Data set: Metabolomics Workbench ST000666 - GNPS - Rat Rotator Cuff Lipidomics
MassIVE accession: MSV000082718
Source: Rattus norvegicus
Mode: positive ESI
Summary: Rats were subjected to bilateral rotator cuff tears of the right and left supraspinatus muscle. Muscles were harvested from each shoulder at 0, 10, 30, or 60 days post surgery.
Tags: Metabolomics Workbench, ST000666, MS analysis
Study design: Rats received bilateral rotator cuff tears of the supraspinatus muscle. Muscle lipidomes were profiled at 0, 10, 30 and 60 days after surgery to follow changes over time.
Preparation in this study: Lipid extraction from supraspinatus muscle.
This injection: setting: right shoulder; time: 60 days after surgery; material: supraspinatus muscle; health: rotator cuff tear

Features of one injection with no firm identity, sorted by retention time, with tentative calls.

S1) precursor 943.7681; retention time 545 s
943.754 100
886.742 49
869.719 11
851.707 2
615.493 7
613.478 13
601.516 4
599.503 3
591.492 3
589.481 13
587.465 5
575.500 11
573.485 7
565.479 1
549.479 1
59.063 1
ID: Best ion formula, uncertain: C60H104NaO6+.

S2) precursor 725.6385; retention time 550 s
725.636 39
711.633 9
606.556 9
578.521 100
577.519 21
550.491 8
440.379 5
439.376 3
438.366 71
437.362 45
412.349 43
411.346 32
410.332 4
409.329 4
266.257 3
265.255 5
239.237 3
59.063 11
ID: Best ion formula, uncertain: C43H85N2O6+. This ion alone may not settle the call.

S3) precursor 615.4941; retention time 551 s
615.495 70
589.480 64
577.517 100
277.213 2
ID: Best ion formula, uncertain: C37H68NaO5+.

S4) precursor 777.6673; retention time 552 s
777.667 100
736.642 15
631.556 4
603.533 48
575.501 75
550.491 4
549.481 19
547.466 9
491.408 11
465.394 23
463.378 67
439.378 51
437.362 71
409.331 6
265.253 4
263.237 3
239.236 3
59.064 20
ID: Best ion formula, uncertain: C47H89N2O6+. This ion alone may not settle the call.
Peaks:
265.253 C18H33O+
409.331 C25H45O4+
437.362 C27H49O4+
439.378 C27H51O4+
463.378 C29H51O4+
465.394 C29H53O4+
491.408 C31H55O4+
547.466 C30H63N2O6+
549.481 C30H65N2O6+
736.642 C45H86NO6+ (C2H3N lost)
777.667 C47H89N2O6+ precursor

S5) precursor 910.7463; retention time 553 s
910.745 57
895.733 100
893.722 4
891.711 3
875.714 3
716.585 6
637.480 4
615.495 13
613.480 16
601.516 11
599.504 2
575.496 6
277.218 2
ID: Composition C57H100NO7+; not identified further.

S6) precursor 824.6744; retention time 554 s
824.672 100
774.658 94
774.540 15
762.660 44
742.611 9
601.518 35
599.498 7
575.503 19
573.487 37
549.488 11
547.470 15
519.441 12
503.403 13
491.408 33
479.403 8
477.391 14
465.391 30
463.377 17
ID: Best ion formula, uncertain: C52H90NO6+.
Peaks:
463.377 C29H51O4+
477.391 C30H53O4+
491.408 C31H55O4+
519.441 C33H59O4+
547.470 C35H63O4+
549.488 C35H65O4+
573.487 C37H65O4+
575.503 C37H67O4+
601.518 C39H69O4+
742.611 C50H80NO3+ (C2H10O3 lost)
774.658 C48H88NO6+ (C4H2 lost)
824.672 C52H90NO6+ precursor

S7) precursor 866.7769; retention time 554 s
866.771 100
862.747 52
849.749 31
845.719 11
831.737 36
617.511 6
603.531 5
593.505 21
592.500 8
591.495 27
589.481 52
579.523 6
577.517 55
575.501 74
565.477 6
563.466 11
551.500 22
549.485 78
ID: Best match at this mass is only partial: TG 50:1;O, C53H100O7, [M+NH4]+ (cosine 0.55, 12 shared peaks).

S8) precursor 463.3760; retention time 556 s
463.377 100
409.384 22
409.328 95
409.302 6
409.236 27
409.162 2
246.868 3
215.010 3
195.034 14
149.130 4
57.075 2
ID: Best ion formula, uncertain: C29H51O4+. This scan alone may not settle the call.
